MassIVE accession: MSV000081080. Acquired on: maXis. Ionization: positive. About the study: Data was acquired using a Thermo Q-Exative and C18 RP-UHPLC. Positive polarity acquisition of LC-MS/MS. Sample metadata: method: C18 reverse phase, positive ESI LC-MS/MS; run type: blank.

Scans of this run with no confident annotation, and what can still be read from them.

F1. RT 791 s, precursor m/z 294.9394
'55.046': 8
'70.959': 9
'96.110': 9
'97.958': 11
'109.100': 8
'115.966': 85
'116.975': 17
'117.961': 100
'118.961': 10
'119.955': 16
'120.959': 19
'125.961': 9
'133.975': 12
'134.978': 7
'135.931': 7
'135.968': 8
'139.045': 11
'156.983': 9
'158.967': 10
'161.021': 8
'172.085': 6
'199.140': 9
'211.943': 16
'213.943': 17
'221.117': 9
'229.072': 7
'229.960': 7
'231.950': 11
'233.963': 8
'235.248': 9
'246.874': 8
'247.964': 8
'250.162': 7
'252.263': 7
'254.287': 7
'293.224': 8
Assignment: Likely inorganic or metal-containing ion. (p = 0.65)

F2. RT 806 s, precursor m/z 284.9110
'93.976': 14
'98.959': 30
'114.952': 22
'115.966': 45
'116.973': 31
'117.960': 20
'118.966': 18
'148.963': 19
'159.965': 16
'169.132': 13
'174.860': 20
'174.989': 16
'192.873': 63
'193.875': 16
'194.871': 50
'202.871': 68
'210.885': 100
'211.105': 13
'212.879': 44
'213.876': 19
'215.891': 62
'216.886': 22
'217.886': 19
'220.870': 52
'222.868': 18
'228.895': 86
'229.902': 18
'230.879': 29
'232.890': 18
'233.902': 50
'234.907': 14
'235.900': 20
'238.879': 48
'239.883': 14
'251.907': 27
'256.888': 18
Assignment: Likely inorganic or metal-containing ion. (p = 0.80)

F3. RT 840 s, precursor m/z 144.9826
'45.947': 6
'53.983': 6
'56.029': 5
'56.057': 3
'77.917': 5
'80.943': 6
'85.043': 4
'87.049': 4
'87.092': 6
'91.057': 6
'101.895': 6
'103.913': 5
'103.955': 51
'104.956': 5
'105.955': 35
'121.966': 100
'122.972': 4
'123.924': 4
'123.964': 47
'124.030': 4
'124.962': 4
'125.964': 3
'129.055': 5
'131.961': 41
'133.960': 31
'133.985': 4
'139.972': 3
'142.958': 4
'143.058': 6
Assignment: Likely inorganic or metal-containing ion. (p = 0.80)

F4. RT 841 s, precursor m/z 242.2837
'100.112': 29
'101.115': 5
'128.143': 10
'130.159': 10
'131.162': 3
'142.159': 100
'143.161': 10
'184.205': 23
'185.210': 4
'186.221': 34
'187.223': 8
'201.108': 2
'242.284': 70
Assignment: Composition C16H36N+; not identified further. Class: Organonitrogen compounds. A better scan would help confirm this. (p = 0.97).
Fragment ions: 100.112: C6H14N+ | 128.143: C8H18N+ | 130.159: C8H20N+ | 142.159: C9H20N+ | 186.221: C12H28N+ (C4H8 lost) | 242.284: C16H36N+ precursor
